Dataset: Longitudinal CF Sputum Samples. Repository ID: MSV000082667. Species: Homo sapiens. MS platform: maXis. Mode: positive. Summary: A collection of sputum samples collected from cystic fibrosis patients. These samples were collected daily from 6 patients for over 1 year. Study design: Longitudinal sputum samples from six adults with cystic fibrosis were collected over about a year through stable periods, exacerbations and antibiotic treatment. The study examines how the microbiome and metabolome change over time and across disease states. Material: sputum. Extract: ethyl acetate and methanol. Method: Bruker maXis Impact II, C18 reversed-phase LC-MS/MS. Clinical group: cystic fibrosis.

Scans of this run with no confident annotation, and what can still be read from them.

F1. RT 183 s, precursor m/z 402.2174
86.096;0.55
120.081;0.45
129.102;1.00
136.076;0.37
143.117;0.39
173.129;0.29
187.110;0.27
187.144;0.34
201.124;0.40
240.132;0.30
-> By mass alone: 143.117 C7H15N2O+, 136.076 C8H10NO+, 129.102 C6H13N2O+, 120.081 C8H10N+, 86.096 C5H12N+. Often a marker: 136.076 (tyrosine immonium), 120.081 (phenylalanine immonium), 86.096 (leucine or isoleucine immonium); isomers are possible.

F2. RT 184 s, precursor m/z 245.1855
84.045;0.32 = C4H6NO+
84.080;0.08 = C5H10N+
85.046;0.10
85.085;0.09
86.096;1.00 = C5H12N+
86.123;0.08
93.069;0.07
110.075;0.15
127.085;0.07
129.099;0.09
-> [M+H]+ of C12H24N2O3; a weak lead is Leucylleucine, CC(C)CC(N)C(=O)NC(CC(C)C)C(=O)O or something close to it.
Ranked candidates for C12H24N2O3 [M+H]+: Leucylleucine, CC(C)CC(N)C(=O)NC(CC(C)C)C(=O)O 12%; H-Leu-Ile-OH, CCC(C)C(NC(=O)C(N)CC(C)C)C(=O)O 6%; not listed 82%

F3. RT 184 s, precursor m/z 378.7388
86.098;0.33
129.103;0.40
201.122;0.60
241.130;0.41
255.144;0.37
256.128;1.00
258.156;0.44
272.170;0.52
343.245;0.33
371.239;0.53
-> Unknown.

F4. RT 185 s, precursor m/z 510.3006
110.072;1.00 = C5H8N3+
120.080;0.18 = C8H10N+
136.074;0.23 = C8H10NO+
178.131;0.18
201.124;0.18
223.154;0.80
243.136;0.15 = C12H15N6+
251.149;0.58
361.196;0.26 = C17H25N6O3+
510.301;0.19 = precursor
-> Likely formula C23H39N7O6 ([M+H]+, ion C23H40N7O6+).

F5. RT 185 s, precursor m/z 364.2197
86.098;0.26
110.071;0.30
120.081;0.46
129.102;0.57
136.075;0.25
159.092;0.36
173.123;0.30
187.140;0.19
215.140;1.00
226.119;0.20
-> By mass alone: 129.102 C6H13N2O+, 120.081 C8H10N+, 110.071 C5H8N3+. Often a marker: 120.081 (phenylalanine immonium), 110.071 (histidine immonium); isomers are possible.

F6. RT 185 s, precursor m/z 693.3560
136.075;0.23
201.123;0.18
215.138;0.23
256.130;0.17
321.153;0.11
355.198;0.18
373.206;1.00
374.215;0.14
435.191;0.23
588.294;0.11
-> By mass alone: 136.075 C8H10NO+. Often a marker: 136.075 (tyrosine immonium); isomers are possible.

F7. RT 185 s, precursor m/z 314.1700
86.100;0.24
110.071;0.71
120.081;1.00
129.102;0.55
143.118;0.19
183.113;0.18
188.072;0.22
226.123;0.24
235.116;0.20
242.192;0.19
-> By mass alone: 143.118 C7H15N2O+, 129.102 C6H13N2O+, 120.081 C8H10N+. Often a marker: 120.081 (phenylalanine immonium); isomers are possible. Tentative formulas, best first: C14H24N3O5+ (score 0.14, explains 60%).

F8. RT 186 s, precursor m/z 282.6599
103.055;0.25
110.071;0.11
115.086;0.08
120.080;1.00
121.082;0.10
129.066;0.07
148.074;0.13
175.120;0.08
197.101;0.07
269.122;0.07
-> Unassigned.

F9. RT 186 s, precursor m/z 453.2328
86.096;0.17 = C5H12N+
110.073;0.19
120.080;0.20 = C8H10N+
129.101;0.26 = C6H13N2O+
136.075;1.00 = C8H10NO+
143.116;0.12
173.128;0.49 = C8H17N2O2+
209.101;0.20
229.154;0.14 = C11H21N2O3+
253.114;0.17 = C7H17N4O6+
-> [M+H]+ of C21H32N4O7; a weak lead is CC(C)CC(NC(=O)C(N)CO)C(=O)NC(Cc1ccc(O)cc1)C(=O)NC(C)C(=O)O or something close to it. Class: Polypeptides.
Ranked candidates for C21H32N4O7 [M+H]+: CC(C)CC(NC(=O)C(N)CO)C(=O)NC(Cc1ccc(O)cc1)C(=O)NC(C)C(=O)O 15%; CCC(C)C(NC(=O)C(N)CO)C(=O)NC(Cc1ccc(O)cc1)C(=O)NC(C)C(=O)O (in silico) 4%; not listed 81%

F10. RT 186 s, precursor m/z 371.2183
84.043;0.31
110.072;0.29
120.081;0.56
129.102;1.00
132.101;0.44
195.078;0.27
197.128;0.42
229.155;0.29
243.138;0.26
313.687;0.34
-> By mass alone: 129.102 C6H13N2O+, 120.081 C8H10N+. Often a marker: 120.081 (phenylalanine immonium); isomers are possible.

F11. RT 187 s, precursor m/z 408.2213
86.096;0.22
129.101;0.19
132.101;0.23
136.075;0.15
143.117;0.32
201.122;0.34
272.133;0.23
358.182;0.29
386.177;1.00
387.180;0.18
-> By mass alone: 143.117 C7H15N2O+, 136.075 C8H10NO+, 132.101 C6H14NO2+, 86.096 C5H12N+. Often a marker: 86.096 (leucine or isoleucine immonium); isomers are possible.

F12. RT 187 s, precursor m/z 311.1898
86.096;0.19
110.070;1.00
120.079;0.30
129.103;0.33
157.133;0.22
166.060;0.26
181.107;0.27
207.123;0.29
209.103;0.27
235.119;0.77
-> By mass alone: 110.070 C5H8N3+, 86.096 C5H12N+. Often a marker: 110.070 (histidine immonium), 86.096 (leucine or isoleucine immonium); isomers are possible.

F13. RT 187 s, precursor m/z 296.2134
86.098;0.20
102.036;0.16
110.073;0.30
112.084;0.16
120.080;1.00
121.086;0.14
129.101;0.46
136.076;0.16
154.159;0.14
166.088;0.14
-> By mass alone: 120.080 C8H10N+. Often a marker: 120.080 (phenylalanine immonium); isomers are possible.

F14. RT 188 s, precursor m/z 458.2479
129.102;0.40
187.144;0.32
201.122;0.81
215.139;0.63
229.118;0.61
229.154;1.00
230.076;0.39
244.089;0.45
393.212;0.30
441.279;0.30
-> By mass alone: 129.102 C6H13N2O+. Tentative formulas, best first: C21H36N3O8+ (score 0.12, explains 75%).

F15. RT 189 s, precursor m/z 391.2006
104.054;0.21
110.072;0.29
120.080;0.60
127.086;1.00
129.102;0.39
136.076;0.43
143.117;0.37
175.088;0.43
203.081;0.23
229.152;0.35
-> By mass alone: 136.076 C8H10NO+, 129.102 C6H13N2O+, 127.086 C6H11N2O+, 120.080 C8H10N+. Often a marker: 136.076 (tyrosine immonium), 120.080 (phenylalanine immonium); isomers are possible.

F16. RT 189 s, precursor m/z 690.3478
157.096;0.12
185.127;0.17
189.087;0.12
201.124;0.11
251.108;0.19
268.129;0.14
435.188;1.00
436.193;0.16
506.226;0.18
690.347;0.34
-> No confident match or formula.

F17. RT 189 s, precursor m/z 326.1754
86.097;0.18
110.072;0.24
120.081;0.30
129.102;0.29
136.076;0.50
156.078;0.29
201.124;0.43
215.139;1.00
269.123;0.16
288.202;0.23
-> By mass alone: 136.076 C8H10NO+, 129.102 C6H13N2O+, 120.081 C8H10N+, 86.097 C5H12N+. Often a marker: 136.076 (tyrosine immonium), 120.081 (phenylalanine immonium), 86.097 (leucine or isoleucine immonium); isomers are possible.

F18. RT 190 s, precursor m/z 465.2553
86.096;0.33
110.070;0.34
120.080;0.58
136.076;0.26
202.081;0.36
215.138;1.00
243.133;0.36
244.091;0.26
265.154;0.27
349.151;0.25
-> By mass alone: 136.076 C8H10NO+, 120.080 C8H10N+, 110.070 C5H8N3+, 86.096 C5H12N+. Often a marker: 136.076 (tyrosine immonium), 120.080 (phenylalanine immonium), 110.070 (histidine immonium); isomers are possible. Tentative formulas, best first: C22H38N2NaO7+ (score 0.10, explains 87%).

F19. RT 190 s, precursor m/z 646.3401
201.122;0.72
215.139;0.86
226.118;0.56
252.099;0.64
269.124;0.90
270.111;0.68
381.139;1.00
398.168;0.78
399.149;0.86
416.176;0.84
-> No confident match or formula.

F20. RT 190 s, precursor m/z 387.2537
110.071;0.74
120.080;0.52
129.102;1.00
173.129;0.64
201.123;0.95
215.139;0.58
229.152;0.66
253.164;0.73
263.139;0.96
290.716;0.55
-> By mass alone: 173.129 C8H17N2O2+, 120.080 C8H10N+, 110.071 C5H8N3+. Often a marker: 120.080 (phenylalanine immonium), 110.071 (histidine immonium); isomers are possible.

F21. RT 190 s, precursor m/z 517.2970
120.079;0.34
129.102;0.46 = C6H13N2O+
136.076;0.41 = C8H10NO+
173.129;0.41
186.087;0.67 = C7H12N3O3+
201.123;1.00 = C9H17N2O3+
215.137;0.60
258.145;0.30 = C11H20N3O4+
269.125;0.62
287.135;0.36 = C11H19N4O5+
-> Likely formula C22H40N6O8 ([M+H]+, ion C22H41N6O8+). A better scan would help confirm this.

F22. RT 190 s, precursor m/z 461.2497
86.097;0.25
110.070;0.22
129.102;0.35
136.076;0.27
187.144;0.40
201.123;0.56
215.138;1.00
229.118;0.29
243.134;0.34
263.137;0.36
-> By mass alone: 136.076 C8H10NO+, 129.102 C6H13N2O+. Often a marker: 136.076 (tyrosine immonium); isomers are possible. Tentative formulas, best first: C22H33N6O5+ (score 0.28, explains 83%).

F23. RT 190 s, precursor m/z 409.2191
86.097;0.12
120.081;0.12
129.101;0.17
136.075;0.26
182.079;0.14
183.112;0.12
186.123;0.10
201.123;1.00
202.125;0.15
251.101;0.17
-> By mass alone: 136.075 C8H10NO+, 120.081 C8H10N+, 86.097 C5H12N+. Often a marker: 136.075 (tyrosine immonium); isomers are possible.

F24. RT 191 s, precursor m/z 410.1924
110.071;0.18 = C5H8N3+
120.081;0.31 = C8H10N+
129.102;0.78 = C6H13N2O+
136.075;1.00 = C8H10NO+
156.101;0.35 = C8H14NO2+
157.104;0.19
165.055;0.19
187.140;0.17
201.122;1.00 = C9H17N2O3+
251.100;0.19
-> [M+H]+ of C19H27N3O7; a weak lead is Leu-Asp-Tyr, CC(C)CC(N)C(=O)NC(CC(=O)O)C(=O)NC(Cc1ccc(O)cc1)C(=O)O or something close to it. Class: Polypeptides.

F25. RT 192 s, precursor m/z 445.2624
86.096;0.76 = C5H12N+
110.071;0.45 = C5H8N3+
120.081;0.37 = C8H10N+
129.102;1.00 = C6H13N2O+
173.127;0.57 = C8H17N2O2+
187.108;0.40 = C8H15N2O3+
197.126;0.35
201.122;0.55 = C9H17N2O3+
215.143;0.33 = C15H19O+
229.152;0.32
-> Tentative composition C20H37N4O7+. A better scan would help confirm this.

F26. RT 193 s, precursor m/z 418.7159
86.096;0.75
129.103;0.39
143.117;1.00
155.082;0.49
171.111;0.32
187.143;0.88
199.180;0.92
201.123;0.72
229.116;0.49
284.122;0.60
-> By mass alone: 155.082 C7H11N2O2+, 129.103 C6H13N2O+, 86.096 C5H12N+. Often a marker: 86.096 (leucine or isoleucine immonium); isomers are possible.

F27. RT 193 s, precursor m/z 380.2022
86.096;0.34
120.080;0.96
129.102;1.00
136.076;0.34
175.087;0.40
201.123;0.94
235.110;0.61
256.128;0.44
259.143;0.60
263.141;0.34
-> By mass alone: 129.102 C6H13N2O+, 120.080 C8H10N+, 86.096 C5H12N+. Often a marker: 120.080 (phenylalanine immonium), 86.096 (leucine or isoleucine immonium); isomers are possible.

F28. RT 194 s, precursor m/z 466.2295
86.096;0.23 = C5H12N+
120.081;1.00 = C8H10N+
129.102;0.17 = C6H13N2O+
157.061;0.33 = C6H9N2O3+
174.088;0.28 = C6H12N3O3+
186.123;0.28 = C8H16N3O2+
202.081;0.17 = C7H12N3O4+
207.113;0.49 = C11H15N2O2+
215.139;0.27 = C10H19N2O3+
361.185;0.17 = C15H27N3O7+•
-> Likely formula C21H31N5O7 ([M+H]+, ion C21H32N5O7+).
Ranked candidates for C21H31N5O7 [M+H]+: CC(C)C(NC(=O)C(Cc1ccccc1)NC(=O)C(CO)NC(=O)C(N)CC(N)=O)C(=O)O (in silico) 15%; not listed 85%

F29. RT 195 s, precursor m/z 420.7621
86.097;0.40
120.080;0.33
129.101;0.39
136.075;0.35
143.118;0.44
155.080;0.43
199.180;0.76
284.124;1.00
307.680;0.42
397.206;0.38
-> By mass alone: 143.118 C7H15N2O+, 120.080 C8H10N+, 86.097 C5H12N+. Often a marker: 120.080 (phenylalanine immonium), 86.097 (leucine or isoleucine immonium); isomers are possible.

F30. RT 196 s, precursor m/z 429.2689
86.095;0.63 = C5H12N+
110.072;0.37 = C5H8N3+
120.079;0.46
129.102;0.49 = C6H13N2O+
143.118;0.43 = C7H15N2O+
173.128;1.00 = C8H17N2O2+
183.111;0.41 = C9H15N2O2+
201.123;0.71 = C9H17N2O3+
215.138;0.56 = C10H19N2O3+
229.152;0.92
-> Tentative composition C20H37N4O6+.

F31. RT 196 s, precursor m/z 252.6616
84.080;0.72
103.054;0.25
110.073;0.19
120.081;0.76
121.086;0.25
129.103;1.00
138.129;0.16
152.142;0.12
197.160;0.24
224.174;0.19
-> No confident match or formula.

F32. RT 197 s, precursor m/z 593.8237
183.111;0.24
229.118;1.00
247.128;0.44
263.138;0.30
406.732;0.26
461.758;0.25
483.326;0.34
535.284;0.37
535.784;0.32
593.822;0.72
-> Not annotated.

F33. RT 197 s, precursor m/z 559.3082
199.091;0.28
201.123;0.68 = C9H17N2O3+
227.088;0.20
229.118;0.64 = C10H17N2O4+
229.156;0.22
313.185;0.21
356.125;0.44
357.175;1.00 = C15H25N4O6+
427.162;0.51
470.257;0.20
-> Tentative composition C24H43N6O9+. A better scan would help confirm this.

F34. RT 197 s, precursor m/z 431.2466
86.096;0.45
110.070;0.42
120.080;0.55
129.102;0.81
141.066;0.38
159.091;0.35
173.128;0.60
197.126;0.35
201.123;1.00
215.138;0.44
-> By mass alone: 173.128 C8H17N2O2+, 159.091 C10H11N2+, 86.096 C5H12N+. Often a marker: 159.091 (tryptophan immonium), 86.096 (leucine or isoleucine immonium); isomers are possible.
